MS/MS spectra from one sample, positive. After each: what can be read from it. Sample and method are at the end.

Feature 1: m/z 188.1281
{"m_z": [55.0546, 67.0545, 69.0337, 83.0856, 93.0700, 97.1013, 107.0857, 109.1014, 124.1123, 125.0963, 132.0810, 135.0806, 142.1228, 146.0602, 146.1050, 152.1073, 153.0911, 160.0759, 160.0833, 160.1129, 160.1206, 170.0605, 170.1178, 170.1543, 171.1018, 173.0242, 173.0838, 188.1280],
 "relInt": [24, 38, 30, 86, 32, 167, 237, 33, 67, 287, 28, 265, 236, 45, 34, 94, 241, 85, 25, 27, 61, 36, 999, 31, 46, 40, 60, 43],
 "label": ["", "", "", "C6H11+", "", "C7H13+ loss of C2H5NO3", "C8H11+ loss of CH7NO3", "", "C8H14N+ loss of CH2O2 + H2O", "C8H13O+ loss of CH5NO2", "", "C9H11O+ loss of 2 H2O + NH3", "C8H16NO+ loss of CH2O2", "", "", "C9H14NO+ loss of 2 H2O", "C9H13O2+ loss of H2O + NH3", "", "", "", "", "", "C9H16NO2+ loss of H2O", "", "C9H15O3+ loss of NH3", "", "", "C9H18NO3+ (precursor)"]}
Tentatively 9-amino-9-oxononanoic acid, NC(=O)CCCCCCCC(=O)O (C9H17NO3, [M+H]+). Class: Fatty Acyls. Confidence 0.51. RT = 12.8 min.
Structure candidates for C9H17NO3 [M+H]+, most likely first: 9-amino-9-oxononanoic acid, NC(=O)CCCCCCCC(=O)O 51% | 8-amino-7-oxononanoic acid, CC(N)C(=O)CCCCCC(=O)O 7% | 8-amino-2-methyl-8-oxooctanoic acid, CC(CCCCCC(N)=O)C(=O)O 5% | not listed 37%

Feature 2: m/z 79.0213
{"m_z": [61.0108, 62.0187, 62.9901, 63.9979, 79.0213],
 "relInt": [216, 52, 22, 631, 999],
 "label": ["C2H5S+ loss of H2O", "", "", "", "C2H7OS+ (precursor)"]}
[M+H]+ of C2H6OS: Dimethyl sulfoxide, C[S+](C)[O-]. Confidence 0.90. RT = 12.8 min.
Structure candidates for C2H6OS [M+H]+, most likely first: Dimethyl sulfoxide, C[S+](C)[O-] 90% | not listed 10%

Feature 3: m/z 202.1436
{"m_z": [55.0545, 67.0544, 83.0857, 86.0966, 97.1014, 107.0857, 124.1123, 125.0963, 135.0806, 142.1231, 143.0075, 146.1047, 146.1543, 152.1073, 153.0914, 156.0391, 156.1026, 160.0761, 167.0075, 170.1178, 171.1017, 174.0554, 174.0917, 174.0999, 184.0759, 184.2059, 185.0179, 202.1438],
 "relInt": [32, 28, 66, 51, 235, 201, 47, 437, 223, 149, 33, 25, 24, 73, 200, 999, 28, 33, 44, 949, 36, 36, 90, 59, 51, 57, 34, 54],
 "label": ["", "", "C6H11+", "C5H12N+", "C7H13+", "C8H11+ loss of C2H9NO3", "C8H14N+ loss of C2H6O3", "C8H13O+ loss of C2H7NO2", "C9H11O+ loss of CH9NO2", "C8H16NO+ loss of C2H4O2", "", "", "", "C9H14NO+ loss of CH6O2", "C9H13O2+ loss of CH7NO", "", "", "", "", "C9H16NO2+ loss of CH4O", "", "", "", "", "", "", "", "C10H20NO3+ (precursor)"]}
Ion formula probably C10H20NO3+. Confidence 0.75. RT = 12.8 min

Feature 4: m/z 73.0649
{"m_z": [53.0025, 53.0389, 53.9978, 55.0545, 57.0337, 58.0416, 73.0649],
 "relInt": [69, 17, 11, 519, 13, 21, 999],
 "label": ["", "", "", "C4H7+ loss of H2O", "", "", "C4H9O+ (precursor)"]}
Likely formula C4H8O ([M+H]+, ion C4H9O+). Confidence 0.94. RT = 12.9 min.
Structure candidates for C4H8O [M+H]+, most likely first: 2-methylpropanal, CC(C)C=O 14% | Butanone, CCC(C)=O 14% | Butanal, CCCC=O 13% | Tetrahydrofuran, C1CCOC1 5% | not listed 54%

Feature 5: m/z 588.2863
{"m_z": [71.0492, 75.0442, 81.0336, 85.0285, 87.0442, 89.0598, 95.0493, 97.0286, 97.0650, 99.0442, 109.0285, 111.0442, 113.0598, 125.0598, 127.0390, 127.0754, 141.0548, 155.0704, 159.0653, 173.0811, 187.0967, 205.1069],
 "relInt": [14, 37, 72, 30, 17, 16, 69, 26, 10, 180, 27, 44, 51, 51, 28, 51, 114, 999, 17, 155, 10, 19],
 "label": ["", "", "C5H5O+", "", "", "", "C6H7O+", "", "", "C5H7O2+", "", "C6H7O2+", "C6H9O2+", "C7H9O2+", "", "C7H11O2+", "C7H9O3+", "C8H11O3+", "", "C8H13O4+", "", ""]}
Ion formula probably C24H46NO15+. Confidence 0.67. RT = 12.9 min

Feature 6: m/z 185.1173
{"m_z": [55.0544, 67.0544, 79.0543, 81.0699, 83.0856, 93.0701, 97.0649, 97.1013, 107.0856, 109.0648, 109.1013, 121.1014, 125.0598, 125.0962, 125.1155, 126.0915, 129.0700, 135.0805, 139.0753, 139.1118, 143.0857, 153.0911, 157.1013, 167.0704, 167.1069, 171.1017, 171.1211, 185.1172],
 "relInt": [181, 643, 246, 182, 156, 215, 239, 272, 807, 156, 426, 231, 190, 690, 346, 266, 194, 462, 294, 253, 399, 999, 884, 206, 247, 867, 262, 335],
 "label": ["C4H7+", "C5H7+", "C6H7+", "C6H9+", "C6H11+", "C7H9+ loss of C3H8O3", "C6H9O+ loss of C4H8O2", "C7H13+ loss of C3H4O3", "C8H11+ loss of C2H6O3", "C7H9O+ loss of C3H8O2", "C8H13+ loss of C2H4O3", "C9H13+ loss of CH2O2 + H2O", "C7H9O2+ loss of C3H8O", "C8H13O+ loss of C2H4O2", "", "", "", "C9H11O+ loss of CH6O2", "C8H11O2+ loss of C2H6O", "C9H15O+ loss of CH2O2", "", "C9H13O2+ loss of CH4O", "", "", "C10H15O2+ loss of H2O", "C9H15O3+ loss of CH2", "", "C10H17O3+ (precursor)"]}
Likely formula C10H16O3 ([M+H]+, ion C10H17O3+). Confidence 0.85. RT = 12.9 min

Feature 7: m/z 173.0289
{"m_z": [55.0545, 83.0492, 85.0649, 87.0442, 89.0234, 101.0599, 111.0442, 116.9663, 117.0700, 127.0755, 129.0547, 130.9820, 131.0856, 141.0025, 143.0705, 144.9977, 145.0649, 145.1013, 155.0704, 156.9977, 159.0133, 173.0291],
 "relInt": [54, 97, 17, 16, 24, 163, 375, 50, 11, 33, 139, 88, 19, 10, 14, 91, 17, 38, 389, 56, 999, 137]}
Fragments with one fitting formula: 101.0599 C5H9O2+, 55.0545 C4H7+. RT = 12.9 min

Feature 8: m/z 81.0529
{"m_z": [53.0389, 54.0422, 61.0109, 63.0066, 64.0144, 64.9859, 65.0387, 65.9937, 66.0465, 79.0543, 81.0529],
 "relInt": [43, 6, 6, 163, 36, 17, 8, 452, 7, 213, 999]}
Ion formula probably C5H6N+. What was isolated is the M+1 isotope of that ion. RT = 12.9 min

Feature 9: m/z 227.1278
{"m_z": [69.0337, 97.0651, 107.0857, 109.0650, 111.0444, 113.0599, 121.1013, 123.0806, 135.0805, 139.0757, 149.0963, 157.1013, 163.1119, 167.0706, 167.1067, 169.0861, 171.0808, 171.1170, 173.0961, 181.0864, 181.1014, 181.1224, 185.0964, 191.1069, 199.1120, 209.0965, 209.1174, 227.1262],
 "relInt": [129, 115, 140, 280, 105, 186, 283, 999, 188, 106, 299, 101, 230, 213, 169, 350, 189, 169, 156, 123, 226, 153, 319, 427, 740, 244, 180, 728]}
Mass differences fit H2O to 209.1174, 2 H2O to 191.1069, C2H4O2 to 167.1067, CH2O2 + H2O to 163.1119. Fragments with one fitting formula: 149.0963 C10H13O+, 123.0806 C8H11O+, 121.1013 C9H13+, 113.0599 C6H9O2+, 111.0444 C6H7O2+, 109.0650 C7H9O+, 107.0857 C8H11+, 97.0651 C6H9O+, 69.0337 C4H5O+. RT = 12.9 min

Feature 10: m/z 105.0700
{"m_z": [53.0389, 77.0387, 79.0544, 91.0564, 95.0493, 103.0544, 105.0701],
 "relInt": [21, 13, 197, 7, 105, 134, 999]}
The ion is C8H9+. RT = 13.0 min

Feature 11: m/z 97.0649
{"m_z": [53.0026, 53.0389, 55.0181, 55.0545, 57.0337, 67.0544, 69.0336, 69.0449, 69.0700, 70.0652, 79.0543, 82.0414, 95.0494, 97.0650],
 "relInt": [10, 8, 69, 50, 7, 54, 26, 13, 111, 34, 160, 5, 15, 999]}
Mass differences fit H2O to 79.0543, CO to 69.0700, CH2O to 67.0544, C3H6 to 55.0181. Fragments with one fitting formula: 95.0494 C6H7O+, 79.0543 C6H7+, 69.0700 C5H9+, 69.0449 C3H5N2+, 69.0336 C4H5O+, 67.0544 C5H7+, 55.0545 C4H7+, 55.0181 C3H3O+, 53.0389 C4H5+. RT = 13.0 min

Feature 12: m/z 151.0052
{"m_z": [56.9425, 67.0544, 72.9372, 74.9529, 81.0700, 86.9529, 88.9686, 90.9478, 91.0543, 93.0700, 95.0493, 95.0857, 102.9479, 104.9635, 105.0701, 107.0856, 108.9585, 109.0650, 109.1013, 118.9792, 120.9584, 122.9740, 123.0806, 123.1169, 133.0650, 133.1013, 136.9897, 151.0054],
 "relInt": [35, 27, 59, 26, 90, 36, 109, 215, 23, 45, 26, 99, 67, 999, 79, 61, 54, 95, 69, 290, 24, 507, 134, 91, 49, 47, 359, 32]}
Reads as inorganic or metal-containing ion. Confidence 0.80. RT = 13.0 min

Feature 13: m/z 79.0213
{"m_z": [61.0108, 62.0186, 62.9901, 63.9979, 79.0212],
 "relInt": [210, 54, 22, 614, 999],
 "label": ["C2H5S+ loss of H2O", "", "", "", "C2H7OS+ (precursor)"]}
[M+H]+ of C2H6OS: Dimethyl sulfoxide, C[S+](C)[O-]. Confidence 0.90. RT = 13.0 min.
Structure candidates for C2H6OS [M+H]+, most likely first: Dimethyl sulfoxide, C[S+](C)[O-] 90% | not listed 10%

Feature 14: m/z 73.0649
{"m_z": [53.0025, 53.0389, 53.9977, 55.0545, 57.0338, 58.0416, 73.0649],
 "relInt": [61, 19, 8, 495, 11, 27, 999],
 "label": ["", "", "", "C4H7+ loss of H2O", "", "", "C4H9O+ (precursor)"]}
Likely formula C4H8O ([M+H]+, ion C4H9O+). Class: Organooxygen compounds. Confidence 0.94. RT = 13.0 min.
Structure candidates for C4H8O [M+H]+, most likely first: Butanone, CCC(C)=O 47% | 2-methylpropanal, CC(C)C=O 11% | not listed 42%

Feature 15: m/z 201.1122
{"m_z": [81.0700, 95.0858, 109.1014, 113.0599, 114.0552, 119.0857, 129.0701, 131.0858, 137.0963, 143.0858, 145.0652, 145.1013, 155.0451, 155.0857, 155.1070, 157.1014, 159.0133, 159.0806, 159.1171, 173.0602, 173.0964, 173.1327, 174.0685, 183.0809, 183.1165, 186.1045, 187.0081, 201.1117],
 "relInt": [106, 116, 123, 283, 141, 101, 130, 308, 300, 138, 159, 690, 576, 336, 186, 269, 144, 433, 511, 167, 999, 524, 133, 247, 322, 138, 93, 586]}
Likely formula C10H16O4 ([M+H]+, ion C10H17O4+). RT = 13.0 min

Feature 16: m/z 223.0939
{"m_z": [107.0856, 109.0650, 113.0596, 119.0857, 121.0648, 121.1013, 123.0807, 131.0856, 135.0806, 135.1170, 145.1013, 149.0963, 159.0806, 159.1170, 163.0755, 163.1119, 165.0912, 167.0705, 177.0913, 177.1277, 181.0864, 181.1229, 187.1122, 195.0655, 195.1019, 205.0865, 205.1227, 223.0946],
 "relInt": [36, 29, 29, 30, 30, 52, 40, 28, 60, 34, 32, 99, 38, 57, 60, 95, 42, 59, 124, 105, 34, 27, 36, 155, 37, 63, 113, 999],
 "label": ["C8H11+", "C7H9O+", "C6H9O2+", "C9H11+", "C8H9O+", "C9H13+", "C8H11O+", "C10H11+ loss of H5NaO4", "C9H11O+ loss of CH5NaO3", "", "", "C10H13O+ loss of H3NaO3", "", "", "C10H11O2+ loss of H5NaO2", "", "C10H13O2+ loss of H3NaO2", "C9H11O3+ loss of CH5NaO", "", "", "C10H13O3+ loss of H3NaO", "", "", "", "", "", "", "C10H16NaO4+ (precursor)"]}
Ion formula probably C10H16NaO4+. Confidence 0.59. RT = 13.1 min

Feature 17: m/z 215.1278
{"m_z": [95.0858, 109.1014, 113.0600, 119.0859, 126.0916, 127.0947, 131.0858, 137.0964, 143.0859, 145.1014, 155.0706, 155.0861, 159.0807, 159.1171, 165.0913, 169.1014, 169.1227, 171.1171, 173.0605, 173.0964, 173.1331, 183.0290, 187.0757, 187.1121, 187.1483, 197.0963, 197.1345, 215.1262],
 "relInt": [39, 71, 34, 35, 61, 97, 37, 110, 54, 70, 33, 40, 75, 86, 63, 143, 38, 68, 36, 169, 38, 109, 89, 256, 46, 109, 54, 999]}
Mass differences fit CH2O2 to 169.1227. Fragments with one fitting formula: 169.1227 C10H17O2+, 155.0706 C8H11O3+, 137.0964 C9H13O+, 113.0600 C6H9O2+, 109.1014 C8H13+, 95.0858 C7H11+. RT = 13.1 min

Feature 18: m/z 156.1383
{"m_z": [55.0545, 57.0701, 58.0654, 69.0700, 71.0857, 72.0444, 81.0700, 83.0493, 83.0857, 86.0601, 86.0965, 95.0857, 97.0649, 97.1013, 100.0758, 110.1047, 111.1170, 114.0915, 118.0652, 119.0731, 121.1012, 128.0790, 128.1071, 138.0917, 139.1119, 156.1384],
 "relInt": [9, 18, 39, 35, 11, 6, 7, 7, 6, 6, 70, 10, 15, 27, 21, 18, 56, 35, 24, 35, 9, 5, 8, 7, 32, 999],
 "label": ["C4H7+", "C4H9+ loss of C5H9NO", "C3H8N+ loss of C6H10O", "C5H9+ loss of C4H9NO", "C5H11+ loss of C4H7NO", "C3H6NO+ loss of C6H12", "C6H9+ loss of C3H9NO", "C5H7O+ loss of C4H11N", "C6H11+ loss of C3H7NO", "C4H8NO+ loss of C5H10", "C5H12N+ loss of C4H6O", "C7H11+ loss of C2H7NO", "C6H9O+ loss of C3H9N", "C7H13+ loss of C2H5NO", "C5H10NO+ loss of C4H8", "", "C8H15+ loss of CH3NO", "C6H12NO+ loss of C3H6", "", "", "C9H13+ loss of H2O + NH3", "", "C7H14NO+ loss of C2H4", "", "C9H15O+ loss of NH3", "C9H18NO+ (precursor)"]}
Likely the lipid FA 9:1 amide (C9H17NO, [M+H]+). Confidence 0.75. RT = 13.1 min

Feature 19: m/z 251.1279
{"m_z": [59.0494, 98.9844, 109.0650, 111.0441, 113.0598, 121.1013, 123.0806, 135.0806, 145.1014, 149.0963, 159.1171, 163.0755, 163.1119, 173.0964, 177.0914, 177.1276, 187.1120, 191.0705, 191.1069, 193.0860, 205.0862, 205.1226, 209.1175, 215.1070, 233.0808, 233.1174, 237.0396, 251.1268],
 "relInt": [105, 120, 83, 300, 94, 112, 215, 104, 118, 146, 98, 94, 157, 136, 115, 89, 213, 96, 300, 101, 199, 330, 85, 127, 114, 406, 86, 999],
 "label": ["C3H7O+", "", "C7H9O+", "C6H7O2+", "C6H9O2+", "C9H13+", "C8H11O+", "C9H11O+", "C11H13+", "C10H13O+", "C12H15+ loss of C2H4O4", "C10H11O2+ loss of C4H8O2", "C11H15O+ loss of C3H4O3", "C12H13O+ loss of C2H6O3", "C11H13O2+ loss of C3H6O2", "C12H17O+ loss of C2H2O3", "C13H15O+ loss of CH2O2 + H2O", "C11H11O3+ loss of C3H8O", "C12H15O2+ loss of C2H4O2", "C11H13O3+ loss of C3H6O", "C12H13O3+ loss of C2H6O", "C13H17O2+ loss of CH2O2", "C12H17O3+ loss of C2H2O", "C14H15O2+ loss of 2 H2O", "", "C14H17O3+ loss of H2O", "", "C14H19O4+ (precursor)"]}
Likely formula C14H18O4 ([M+H]+, ion C14H19O4+). Confidence 0.87. RT = 13.1 min

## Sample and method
MS platform: Q Exactive HF
Preparation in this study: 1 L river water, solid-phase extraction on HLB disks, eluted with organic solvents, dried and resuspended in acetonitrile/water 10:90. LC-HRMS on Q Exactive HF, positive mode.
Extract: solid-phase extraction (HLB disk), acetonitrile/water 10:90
Method: LC-HRMS Q Exactive HF, positive mode
Setting: river, Luxembourg monitoring
Material: river surface water
Dataset: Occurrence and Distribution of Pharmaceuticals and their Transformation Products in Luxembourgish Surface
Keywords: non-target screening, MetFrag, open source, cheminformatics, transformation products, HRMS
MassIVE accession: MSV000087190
